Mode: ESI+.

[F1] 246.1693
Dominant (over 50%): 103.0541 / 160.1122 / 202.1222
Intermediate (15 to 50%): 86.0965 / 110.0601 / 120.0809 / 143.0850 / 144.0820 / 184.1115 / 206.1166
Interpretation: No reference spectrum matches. Ranked ion formulas (unconfirmed): C12H24NO4+ (72% of fragment height). If C12H24NO4+: assigned ions: 160.1122 C11H14N+, 144.0820 C10H10N+, 143.0850 C11H11+, 120.0809 C8H10N+, 110.0601 C6H8NO+, 103.0541 C8H7+, 86.0965 C5H12N+. RT 4.4 min.

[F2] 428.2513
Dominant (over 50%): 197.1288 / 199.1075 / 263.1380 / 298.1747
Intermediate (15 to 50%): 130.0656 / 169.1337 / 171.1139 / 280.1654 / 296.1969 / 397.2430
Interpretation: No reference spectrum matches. No confident formula. RT 4.0 min.

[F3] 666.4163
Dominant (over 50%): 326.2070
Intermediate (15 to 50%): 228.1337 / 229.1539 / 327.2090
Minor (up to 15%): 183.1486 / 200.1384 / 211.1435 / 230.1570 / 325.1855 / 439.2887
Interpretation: Ion C32H56N7O8+, likely [M+H]+ of C32H55N7O8; structure open. Class: Polypeptides. (p = 0.72). RT 3.9 min.
Peak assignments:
  m/z 229.1539 C11H21N2O3+
  m/z 228.1337 C10H18N3O3+
  m/z 211.1435 C11H19N2O2+

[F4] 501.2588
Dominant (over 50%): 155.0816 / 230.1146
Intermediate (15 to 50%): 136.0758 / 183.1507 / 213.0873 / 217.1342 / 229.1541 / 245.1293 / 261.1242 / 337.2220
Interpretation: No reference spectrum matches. No confident formula. RT 3.8 min.

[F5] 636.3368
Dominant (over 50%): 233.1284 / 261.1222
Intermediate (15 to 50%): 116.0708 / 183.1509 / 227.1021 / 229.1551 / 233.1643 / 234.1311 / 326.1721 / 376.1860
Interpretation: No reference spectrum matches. No confident formula. By mass alone: 116.0708 C5H10NO2+. RT 4.2 min.

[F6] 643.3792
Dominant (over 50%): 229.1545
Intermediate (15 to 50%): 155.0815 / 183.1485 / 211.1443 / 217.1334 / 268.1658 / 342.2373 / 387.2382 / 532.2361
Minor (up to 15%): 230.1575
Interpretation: [M+H]+ of C33H50N6O7; a weak lead is CCC(C)C(NC(=O)C1CCCN1C(=O)C(Cc1ccccc1)NC(=O)C1CCCN1C(=O)CN)C(=O)NC(CC(C)C)C(=O)O or something close to it. Class: Polypeptides. (p = 0.50). RT 4.1 min.
Peak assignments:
  m/z 268.1658 C13H22N3O3+
  m/z 229.1545 C11H21N2O3+
  m/z 217.1334 C13H17N2O+
  m/z 211.1443 C11H19N2O2+
  m/z 183.1485 C10H19N2O+
  m/z 155.0815 C7H11N2O2+

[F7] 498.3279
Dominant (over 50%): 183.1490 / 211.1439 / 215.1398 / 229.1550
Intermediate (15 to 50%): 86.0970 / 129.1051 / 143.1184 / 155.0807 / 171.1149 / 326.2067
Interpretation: Ion C24H44N5O6+, likely [M+H]+ of C24H43N5O6; structure open. A better scan would help confirm this. (p = 0.78). RT 3.4 min.
Peak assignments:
  m/z 229.1550 C11H21N2O3+
  m/z 215.1398 C10H19N2O3+
  m/z 211.1439 C11H19N2O2+
  m/z 183.1490 C10H19N2O+
  m/z 171.1149 C8H15N2O2+
  m/z 155.0807 C7H11N2O2+
  m/z 143.1184 C7H15N2O+
  m/z 86.0970 C5H12N+

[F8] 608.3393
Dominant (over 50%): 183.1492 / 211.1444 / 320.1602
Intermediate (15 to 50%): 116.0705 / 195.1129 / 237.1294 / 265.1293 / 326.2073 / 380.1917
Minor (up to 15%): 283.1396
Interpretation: Ion C28H46N7O8+, likely [M+H]+ of C28H45N7O8; structure open. (p = 0.86). RT 3.5 min.
Peak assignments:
  m/z 211.1444 C11H19N2O2+
  m/z 195.1129 C10H15N2O2+
  m/z 183.1492 C10H19N2O+
  m/z 116.0705 C5H10NO2+

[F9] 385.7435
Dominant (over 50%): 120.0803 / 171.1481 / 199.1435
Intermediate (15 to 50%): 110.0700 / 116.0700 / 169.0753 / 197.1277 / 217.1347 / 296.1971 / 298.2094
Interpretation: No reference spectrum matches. No confident formula. By mass alone: 116.0700 C5H10NO2+. RT 4.3 min.

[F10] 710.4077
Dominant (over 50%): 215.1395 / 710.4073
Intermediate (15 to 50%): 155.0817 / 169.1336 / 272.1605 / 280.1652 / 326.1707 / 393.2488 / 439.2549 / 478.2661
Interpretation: [M+H]+ of C33H55N7O10; a weak lead is CC(C)CC(NC(=O)C(NC(=O)C1CCCN1C(=O)C(N)CCC(=O)O)C(C)C)C(=O)NCC(=O)N1CCCC1C(=O)NC(C(=O)O)C(C)C or something close to it. (p = 0.64). RT 3.4 min.
Peak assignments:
  m/z 710.4073 C33H56N7O10+ (precursor)
  m/z 280.1652 C14H22N3O3+
  m/z 215.1395 C10H19N2O3+
  m/z 169.1336 C9H17N2O+
  m/z 155.0817 C7H11N2O2+
Chance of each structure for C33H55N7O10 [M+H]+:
  CC(C)CC(NC(=O)C(NC(=O)C1CCCN1C(=O)C(N)CCC(=O)O)C(C)C)C(=O)NCC(=O)N1CCCC1C(=O)NC(C(=O)O)C(C)C, p=64%
  none of these, p=36%

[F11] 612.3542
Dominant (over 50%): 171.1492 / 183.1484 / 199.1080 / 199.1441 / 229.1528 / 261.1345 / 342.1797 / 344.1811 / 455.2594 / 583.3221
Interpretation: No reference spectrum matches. No confident formula. RT 4.3 min.

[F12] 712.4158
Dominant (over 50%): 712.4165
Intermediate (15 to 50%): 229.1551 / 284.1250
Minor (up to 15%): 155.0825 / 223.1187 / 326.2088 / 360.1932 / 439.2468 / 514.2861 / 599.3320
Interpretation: Tentative composition C33H56N7O10+. What was isolated is the M+2 isotope of that ion. (p = 0.50). RT 3.7 min.

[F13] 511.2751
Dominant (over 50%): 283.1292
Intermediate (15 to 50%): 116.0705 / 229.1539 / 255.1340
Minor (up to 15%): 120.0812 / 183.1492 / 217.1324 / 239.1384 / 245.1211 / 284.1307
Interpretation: Ion C24H39N4O8+, likely [M+H]+ of C24H38N4O8; structure open. (p = 0.77). RT 4.0 min.
Peak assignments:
  m/z 283.1292 C13H19N2O5+
  m/z 255.1340 C12H19N2O4+
  m/z 239.1384 C12H19N2O3+
  m/z 229.1539 C11H21N2O3+
  m/z 217.1324 C13H17N2O+
  m/z 183.1492 C10H19N2O+
  m/z 120.0812 C8H10N+
  m/z 116.0705 C5H10NO2+

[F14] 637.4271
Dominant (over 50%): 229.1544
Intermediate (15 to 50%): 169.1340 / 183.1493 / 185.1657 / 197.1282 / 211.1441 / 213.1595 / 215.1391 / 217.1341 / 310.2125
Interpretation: Ion C32H57N6O7+, likely [M+H]+ of C32H56N6O7; structure open. (p = 0.82). RT 3.9 min.
Peak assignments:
  m/z 310.2125 C16H28N3O3+
  m/z 229.1544 C11H21N2O3+
  m/z 217.1341 C13H17N2O+
  m/z 215.1391 C10H19N2O3+
  m/z 213.1595 C11H21N2O2+
  m/z 211.1441 C11H19N2O2+
  m/z 197.1282 C10H17N2O2+
  m/z 185.1657 C10H21N2O+
  m/z 183.1493 C10H19N2O+
  m/z 169.1340 C9H17N2O+

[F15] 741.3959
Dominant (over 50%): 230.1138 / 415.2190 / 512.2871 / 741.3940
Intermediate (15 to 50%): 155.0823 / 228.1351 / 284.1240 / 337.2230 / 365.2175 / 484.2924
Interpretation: Ion C36H53N8O9+, likely [M+H]+ of C36H52N8O9; structure open. A better scan would help confirm this. (p = 0.72). RT 3.4 min.
Peak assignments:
  m/z 741.3940 C36H53N8O9+ (precursor)
  m/z 228.1351 C10H18N3O3+
  m/z 155.0823 C7H11N2O2+
Chance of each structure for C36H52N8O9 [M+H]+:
  CCC(C)C(NC(=O)C1CCCN1C(=O)CNC(=O)C1CCCN1C(=O)C(N)Cc1ccccc1)C(=O)N1CCCC1C(=O)NC(CC(N)=O)C(=O)O, p=45%
  none of these, p=55%

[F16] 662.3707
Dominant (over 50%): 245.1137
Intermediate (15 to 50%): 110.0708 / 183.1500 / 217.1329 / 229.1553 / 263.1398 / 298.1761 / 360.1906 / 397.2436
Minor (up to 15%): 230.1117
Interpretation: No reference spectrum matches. No confident formula. RT 4.2 min.

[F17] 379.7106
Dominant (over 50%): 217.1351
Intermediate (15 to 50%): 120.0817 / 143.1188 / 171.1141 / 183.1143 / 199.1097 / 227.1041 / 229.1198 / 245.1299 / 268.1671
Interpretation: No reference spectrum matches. No confident formula. RT 3.7 min.

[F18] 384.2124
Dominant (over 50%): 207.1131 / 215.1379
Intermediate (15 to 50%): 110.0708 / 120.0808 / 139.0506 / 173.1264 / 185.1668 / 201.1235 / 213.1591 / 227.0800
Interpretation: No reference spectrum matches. Ranked ion formulas (unconfirmed): C18H30N3O6+ (91% of fragment height). RT 4.2 min.

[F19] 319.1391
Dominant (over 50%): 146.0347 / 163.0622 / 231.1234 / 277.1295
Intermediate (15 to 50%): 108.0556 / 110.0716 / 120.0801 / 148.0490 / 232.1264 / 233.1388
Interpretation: Ion C15H19N4O4+, likely [M+H]+ of C15H18N4O4; structure open. (p = 0.81). RT 4.4 min.
Peak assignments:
  m/z 277.1295 C13H17N4O3+ (loss of C2H2O)
  m/z 233.1388 C12H17N4O+ (loss of C3H2O3)
  m/z 231.1234 C12H15N4O+ (loss of C3H4O3)
  m/z 163.0622 C7H7N4O+ (loss of C8H12O3)
  m/z 148.0490 C7H6N3O+ (loss of C8H13NO3)
  m/z 146.0347 C7H4N3O+ (loss of C8H15NO3)
  m/z 120.0801 C8H10N+ (loss of C7H9N3O4)
  m/z 110.0716 C5H8N3+
  m/z 108.0556 C5H6N3+

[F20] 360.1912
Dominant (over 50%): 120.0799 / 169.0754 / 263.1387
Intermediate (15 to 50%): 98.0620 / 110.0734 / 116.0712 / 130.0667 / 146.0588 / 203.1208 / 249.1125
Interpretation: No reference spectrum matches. Ranked ion formulas (unconfirmed): C19H26N3O4+ (83% of fragment height). By mass alone: 116.0712 C5H10NO2+, 98.0620 C5H8NO+. RT 3.5 min.

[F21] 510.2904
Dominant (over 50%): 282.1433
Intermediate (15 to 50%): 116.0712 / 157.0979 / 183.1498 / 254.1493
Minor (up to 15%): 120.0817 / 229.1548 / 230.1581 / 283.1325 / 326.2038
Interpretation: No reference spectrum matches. No confident formula. By mass alone: 116.0712 C5H10NO2+. RT 4.2 min.

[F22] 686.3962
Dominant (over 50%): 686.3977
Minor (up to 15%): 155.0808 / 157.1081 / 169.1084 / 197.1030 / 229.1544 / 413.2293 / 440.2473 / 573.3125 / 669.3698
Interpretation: [M+H]+ of C33H51N9O7; a weak lead is CCC(C)C(NC(=O)C1CCCN1C(=O)C(Cc1ccccc1)NC(=O)C1CCCN1C(=O)CNC(=O)C(N)CCCNC(=N)N)C(=O)O or something close to it. Class: Polypeptides. (p = 0.62). RT 3.5 min.
Peak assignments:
  m/z 686.3977 C33H52N9O7+ (precursor)
  m/z 669.3698 C33H49N8O7+ (loss of NH3)
  m/z 169.1084 C7H13N4O+
  m/z 157.1081 C6H13N4O+
Chance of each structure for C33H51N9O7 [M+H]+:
  CCC(C)C(NC(=O)C1CCCN1C(=O)C(Cc1ccccc1)NC(=O)C1CCCN1C(=O)CNC(=O)C(N)CCCNC(=N)N)C(=O)O, p=62%
  CC(C)CC(NC(=O)C1CCCN1C(=O)C(Cc1ccccc1)NC(=O)C1CCCN1C(=O)CNC(=O)C(N)CCCNC(=N)N)C(=O)O (in silico), p=3%
  none of these, p=35%

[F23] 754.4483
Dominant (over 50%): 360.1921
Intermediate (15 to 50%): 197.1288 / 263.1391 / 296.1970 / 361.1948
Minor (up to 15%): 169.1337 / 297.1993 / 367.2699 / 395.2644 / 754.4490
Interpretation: Ion C39H60N7O8+, likely [M+H]+ of C39H59N7O8; structure open. Class: Polypeptides. (p = 0.88). RT 3.9 min.
Peak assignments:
  m/z 754.4490 C39H60N7O8+ (precursor)
  m/z 296.1970 C15H26N3O3+
  m/z 263.1391 C14H19N2O3+
  m/z 197.1288 C10H17N2O2+
  m/z 169.1337 C9H17N2O+
Chance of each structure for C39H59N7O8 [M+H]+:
  CC(C)C(N)C(=O)N1CCCC1C(=O)NC(C(=O)NC(C(=O)N1CCCC1C(=O)N1CCCC1C(=O)NC(Cc1ccccc1)C(=O)O)C(C)C)C(C)C (in silico), p=12%
  none of these, p=88%

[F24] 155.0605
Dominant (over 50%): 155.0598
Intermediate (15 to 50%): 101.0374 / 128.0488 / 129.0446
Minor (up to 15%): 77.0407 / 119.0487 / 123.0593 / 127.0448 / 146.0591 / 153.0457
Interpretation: Ion C10H7N2+, likely [M+H]+ of C10H6N2; structure open. A better scan would help confirm this. (p = 0.77). RT 4.2 min.
Peak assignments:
  m/z 155.0598 C10H7N2+ (precursor)
  m/z 129.0446 C8H5N2+ (loss of C2H2)
  m/z 128.0488 C9H6N+ (loss of HCN)
  m/z 101.0374 C8H5+ (loss of C2H2N2)
Chance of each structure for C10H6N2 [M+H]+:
  3,6-diazatricyclo[6.2.2.02,7]dodeca-1,3,5,7,9,11-hexaene, c1cnc2c3ccc(cc3)c2n1, p=11%
  none of these, p=89%

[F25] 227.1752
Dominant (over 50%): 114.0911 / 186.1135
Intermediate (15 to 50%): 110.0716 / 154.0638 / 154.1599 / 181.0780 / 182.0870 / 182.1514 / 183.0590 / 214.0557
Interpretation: Composition C12H23N2O2+; not identified further. A better scan would help confirm this. Some main peaks are unassigned, so the spectrum may be mixed. RT 3.9 min.

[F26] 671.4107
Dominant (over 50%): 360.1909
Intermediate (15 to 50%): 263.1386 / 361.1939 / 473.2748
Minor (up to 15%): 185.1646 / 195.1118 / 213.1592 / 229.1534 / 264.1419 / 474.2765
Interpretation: Ion C35H55N6O7+, likely [M+H]+ of C35H54N6O7; structure open. Class: Polypeptides. A better scan would help confirm this. (p = 0.81). RT 4.0 min.
Peak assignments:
  m/z 263.1386 C14H19N2O3+
  m/z 229.1534 C11H21N2O3+
  m/z 213.1592 C11H21N2O2+
  m/z 195.1118 C10H15N2O2+
  m/z 185.1646 C10H21N2O+

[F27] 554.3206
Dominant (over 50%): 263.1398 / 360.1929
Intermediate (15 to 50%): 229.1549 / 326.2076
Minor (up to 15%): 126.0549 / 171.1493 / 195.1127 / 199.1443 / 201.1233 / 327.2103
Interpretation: Ion C26H44N5O8+, likely [M+H]+ of C26H43N5O8; structure open. Class: Polypeptides. A better scan would help confirm this. (p = 0.85). RT 3.6 min.
Peak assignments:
  m/z 326.2076 C16H28N3O4+
  m/z 263.1398 C14H19N2O3+
  m/z 229.1549 C11H21N2O3+
  m/z 199.1443 C10H19N2O2+
  m/z 195.1127 C10H15N2O2+
  m/z 171.1493 C9H19N2O+
  m/z 126.0549 C6H8NO2+
Chance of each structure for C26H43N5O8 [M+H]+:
  CCC(C)C(NC(=O)C1CCCN1C(=O)C1CCCN1C(=O)C(NC(=O)C(N)CC(=O)O)C(C)CC)C(=O)O (in silico), p=7%
  CCC(C)C(NC(=O)C(N)CC(=O)O)C(=O)N1CCCC1C(=O)N1CCCC1C(=O)NC(CC(C)C)C(=O)O (in silico), p=3%
  none of these, p=90%

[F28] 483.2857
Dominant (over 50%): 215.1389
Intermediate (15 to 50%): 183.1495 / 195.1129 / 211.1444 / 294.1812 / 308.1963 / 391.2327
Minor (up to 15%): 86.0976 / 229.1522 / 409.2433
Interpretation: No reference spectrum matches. No confident formula. By mass alone: 86.0976 C5H12N+. RT 3.6 min.

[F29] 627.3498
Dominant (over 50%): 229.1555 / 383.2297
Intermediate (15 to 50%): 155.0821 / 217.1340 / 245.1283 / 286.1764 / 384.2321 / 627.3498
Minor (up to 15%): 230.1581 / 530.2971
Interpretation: [M+H]+ of C32H46N6O7; probably Isoleucine, L-prolyl-phenylalanyl-prolylglycyl-prolyl-, CCC(C)C(NC(=O)C1CCCN1C(=O)CNC(=O)C1CCCN1C(=O)C(Cc1ccccc1)NC(=O)C1CCCN1)C(=O)O or a near isomer. Class: Polypeptides. (p = 0.71). RT 3.6 min.
Peak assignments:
  m/z 627.3498 C32H47N6O7+ (precursor)
  m/z 530.2971 C27H40N5O6+ (loss of C5H7NO)
  m/z 286.1764 C13H24N3O4+
  m/z 245.1283 C14H17N2O2+
  m/z 229.1555 C11H21N2O3+
  m/z 217.1340 C13H17N2O+
  m/z 155.0821 C7H11N2O2+
Chance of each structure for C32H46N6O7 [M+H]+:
  Isoleucine, L-prolyl-phenylalanyl-prolylglycyl-prolyl-, CCC(C)C(NC(=O)C1CCCN1C(=O)CNC(=O)C1CCCN1C(=O)C(Cc1ccccc1)NC(=O)C1CCCN1)C(=O)O, p=71%
  CC(C)CC(NC(=O)C1CCCN1C(=O)CNC(=O)C1CCCN1C(=O)C(Cc1ccccc1)NC(=O)C1CCCN1)C(=O)O (in silico), p=3%
  none of these, p=26%

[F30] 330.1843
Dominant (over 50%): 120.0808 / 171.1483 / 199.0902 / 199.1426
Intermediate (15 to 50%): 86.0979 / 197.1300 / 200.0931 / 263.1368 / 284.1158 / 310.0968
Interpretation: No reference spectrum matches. Ranked ion formulas (unconfirmed): C15H28N3O3S+ (83% of fragment height). By mass alone: 86.0979 C5H12N+. Often a marker: 86.0979 (leucine or isoleucine immonium); isomers are possible. RT 3.9 min.

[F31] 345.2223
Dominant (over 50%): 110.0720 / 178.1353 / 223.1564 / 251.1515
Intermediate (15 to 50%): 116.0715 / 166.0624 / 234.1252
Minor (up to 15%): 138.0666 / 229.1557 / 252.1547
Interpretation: Reads as magnesium adduct ion (MgC13H34N2O5Na+). (p = 0.51). RT 3.8 min.

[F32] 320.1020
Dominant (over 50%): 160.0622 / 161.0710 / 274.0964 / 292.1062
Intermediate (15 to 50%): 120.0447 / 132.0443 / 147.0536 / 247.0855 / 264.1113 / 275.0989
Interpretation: Reads as calcium adduct ion (CaC12H21N2O4Na+). (p = 0.50). RT 4.3 min.

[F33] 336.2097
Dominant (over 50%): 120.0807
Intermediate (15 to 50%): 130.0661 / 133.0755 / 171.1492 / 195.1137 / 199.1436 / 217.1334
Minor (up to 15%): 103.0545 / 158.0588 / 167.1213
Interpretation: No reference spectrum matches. No confident formula. RT 4.1 min.

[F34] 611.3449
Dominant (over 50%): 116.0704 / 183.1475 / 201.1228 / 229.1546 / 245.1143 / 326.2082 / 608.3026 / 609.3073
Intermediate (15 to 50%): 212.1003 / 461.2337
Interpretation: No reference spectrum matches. No confident formula. By mass alone: 116.0704 C5H10NO2+. RT 4.2 min.

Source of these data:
Source given for the study: environmental samples
Acquired on: maXis
Preparation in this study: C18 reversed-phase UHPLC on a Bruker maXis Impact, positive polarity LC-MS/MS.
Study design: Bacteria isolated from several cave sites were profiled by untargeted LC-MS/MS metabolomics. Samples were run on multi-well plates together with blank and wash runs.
Material: bacterial isolate
Setting: cave
Project: Cave Bacteria Metabolic Profiling
Tags: Cave Bacteria
